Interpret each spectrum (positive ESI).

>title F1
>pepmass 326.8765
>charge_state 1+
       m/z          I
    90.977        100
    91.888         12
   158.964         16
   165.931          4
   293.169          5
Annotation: Reads as inorganic or metal-containing ion. Confidence 0.80. Observed at 439 s.

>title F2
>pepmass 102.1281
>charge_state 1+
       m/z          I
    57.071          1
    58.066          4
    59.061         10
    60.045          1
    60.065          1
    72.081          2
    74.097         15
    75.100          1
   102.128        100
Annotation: Tentatively Triethylamine, CCN(CC)CC (C6H15N, [M+H]+). Class: Organonitrogen compounds. Confidence 0.58. Observed at 441 s.
Chance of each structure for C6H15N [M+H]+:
Triethylamine, CCN(CC)CC: 0.58
N,N-dimethylbutylamine, CCCCN(C)C: 0.04
hexylamine, CCCCCCN: 0.03
something else: 0.35
Peaks:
57.071 = C4H9+ (C2H7N lost)
58.066 = C3H8N+ (C3H8 lost)
72.081 = C4H10N+ (C2H6 lost)
74.097 = C4H12N+ (C2H4 lost)
102.128 = precursor

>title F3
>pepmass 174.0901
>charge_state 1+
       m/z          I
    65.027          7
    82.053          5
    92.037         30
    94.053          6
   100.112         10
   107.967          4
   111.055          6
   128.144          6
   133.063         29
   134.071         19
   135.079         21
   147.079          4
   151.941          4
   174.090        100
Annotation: Neutral losses: HCN to 147.079. Small ions: 134.071 C7H8N3+. Observed at 448 s.

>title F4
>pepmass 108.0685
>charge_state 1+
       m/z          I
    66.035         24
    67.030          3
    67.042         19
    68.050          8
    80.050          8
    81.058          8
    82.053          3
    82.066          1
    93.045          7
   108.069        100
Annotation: Neutral losses: HCN to 81.058. Small ions: 93.045 C5H5N2+, 80.050 C5H6N+. Observed at 454 s.

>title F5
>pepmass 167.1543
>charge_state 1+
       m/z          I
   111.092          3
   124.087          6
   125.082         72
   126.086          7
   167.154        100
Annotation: Best ion formula, uncertain: C10H19N2+. A better scan would help confirm this. Observed at 455 s.

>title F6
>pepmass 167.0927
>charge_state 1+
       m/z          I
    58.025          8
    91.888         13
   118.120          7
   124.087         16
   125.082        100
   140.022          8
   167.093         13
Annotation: Likely formula C7H10N4O ([M+H]+, ion C7H11N4O+). Confidence 0.81. Observed at 461 s.
Chance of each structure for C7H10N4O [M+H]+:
N-(2-amino-6-methylpyrimidin-4-yl)acetamide, CC(=O)Nc1cc(C)nc(N)n1: 0.07
CC(=O)Nc1nnc(C)c(C)n1 (in silico): 0.03
something else: 0.90
Peaks:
124.087 = C6H10N3+ (HNCO lost)
125.082 = C5H9N4+ (C2H2O lost)
167.093 = precursor

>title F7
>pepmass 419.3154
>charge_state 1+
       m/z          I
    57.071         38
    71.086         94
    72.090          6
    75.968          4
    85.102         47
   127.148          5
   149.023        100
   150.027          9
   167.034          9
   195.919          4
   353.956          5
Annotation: Small ions: 149.023 C8H5O3+, 85.102 C6H13+. Observed at 461 s.

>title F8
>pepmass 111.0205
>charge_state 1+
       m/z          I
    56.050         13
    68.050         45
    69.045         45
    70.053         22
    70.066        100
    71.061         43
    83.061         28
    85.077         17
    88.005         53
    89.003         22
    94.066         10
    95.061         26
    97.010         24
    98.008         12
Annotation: Not annotated. Observed at 462 s.

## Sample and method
Organism: Homo sapiens
MS platform: Q Exactive
Study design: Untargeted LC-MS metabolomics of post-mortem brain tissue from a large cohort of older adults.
Material: brain tissue
Study: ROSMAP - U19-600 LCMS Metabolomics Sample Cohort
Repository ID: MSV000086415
